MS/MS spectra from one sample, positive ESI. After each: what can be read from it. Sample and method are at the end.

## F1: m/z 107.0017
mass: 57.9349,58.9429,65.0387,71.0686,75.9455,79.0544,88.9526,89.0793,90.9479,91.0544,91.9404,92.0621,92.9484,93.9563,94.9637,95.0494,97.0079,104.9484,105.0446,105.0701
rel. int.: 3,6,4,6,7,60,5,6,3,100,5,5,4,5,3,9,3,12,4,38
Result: Reads as inorganic or metal-containing ion. A better scan would help confirm this. RT = 1.8 min

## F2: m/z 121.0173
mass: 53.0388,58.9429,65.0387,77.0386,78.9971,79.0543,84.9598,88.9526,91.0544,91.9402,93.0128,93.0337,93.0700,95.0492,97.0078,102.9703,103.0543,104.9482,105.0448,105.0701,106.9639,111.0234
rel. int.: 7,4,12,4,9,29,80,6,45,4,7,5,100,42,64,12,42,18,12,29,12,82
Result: Reads as calcium adduct ion (CaC3H8NNa+). RT = 1.8 min

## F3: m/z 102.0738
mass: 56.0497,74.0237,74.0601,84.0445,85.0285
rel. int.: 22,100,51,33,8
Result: Unknown. RT = 1.8 min

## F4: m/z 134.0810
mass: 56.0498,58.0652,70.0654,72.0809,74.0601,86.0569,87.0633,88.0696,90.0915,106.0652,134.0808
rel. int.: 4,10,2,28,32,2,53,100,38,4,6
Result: Ion formula probably C5H12NO3+. RT = 1.8 min

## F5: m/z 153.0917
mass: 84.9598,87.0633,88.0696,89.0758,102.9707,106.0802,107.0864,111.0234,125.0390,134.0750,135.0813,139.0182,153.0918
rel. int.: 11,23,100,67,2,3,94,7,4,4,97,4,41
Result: Ion formula probably C9H13O2+. This ion alone may not settle the call. RT = 1.8 min

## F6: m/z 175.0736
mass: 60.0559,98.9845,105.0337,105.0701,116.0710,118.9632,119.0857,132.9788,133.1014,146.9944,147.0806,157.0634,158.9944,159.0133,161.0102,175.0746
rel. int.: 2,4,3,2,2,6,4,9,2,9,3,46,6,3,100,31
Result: Likely formula C11H10O2 ([M+H]+, ion C11H11O2+). RT = 1.8 min

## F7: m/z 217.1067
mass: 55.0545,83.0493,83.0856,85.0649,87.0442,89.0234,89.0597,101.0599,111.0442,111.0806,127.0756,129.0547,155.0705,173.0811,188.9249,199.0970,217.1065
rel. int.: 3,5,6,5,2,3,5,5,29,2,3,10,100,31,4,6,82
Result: Tentatively Lactone G (AA-DEG), O=C1CCCCC(=O)OCCOCCO1 or a related isomer (C10H16O5, [M+H]+). RT = 1.9 min.
Fragment ions: 217.1065 precursor | 199.0970 C10H15O4+ (loss of H2O) | 173.0811 C8H13O4+ (loss of C2H4O) | 155.0705 C8H11O3+ (loss of C2H6O2) | 129.0547 C6H9O3+ (loss of C4H8O2) | 111.0442 C6H7O2+ | 101.0599 C5H9O2+ | 89.0597 C4H9O2+ | 85.0649 C5H9O+ | 83.0856 C6H11+ | 83.0493 C5H7O+
Ranked candidates for C10H16O5 [M+H]+: 0.47 Lactone G (AA-DEG), O=C1CCCCC(=O)OCCOCCO1 | 0.53 none of these

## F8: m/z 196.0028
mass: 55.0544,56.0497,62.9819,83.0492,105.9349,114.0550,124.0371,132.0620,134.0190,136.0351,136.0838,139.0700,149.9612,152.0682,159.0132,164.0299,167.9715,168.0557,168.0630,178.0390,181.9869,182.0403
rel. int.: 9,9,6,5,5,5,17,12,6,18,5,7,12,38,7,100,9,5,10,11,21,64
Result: Reads as iron adduct ion (FeC4H12O5+). A better scan would help confirm this. RT = 1.9 min

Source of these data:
Mass spectrometer: Q Exactive HF
This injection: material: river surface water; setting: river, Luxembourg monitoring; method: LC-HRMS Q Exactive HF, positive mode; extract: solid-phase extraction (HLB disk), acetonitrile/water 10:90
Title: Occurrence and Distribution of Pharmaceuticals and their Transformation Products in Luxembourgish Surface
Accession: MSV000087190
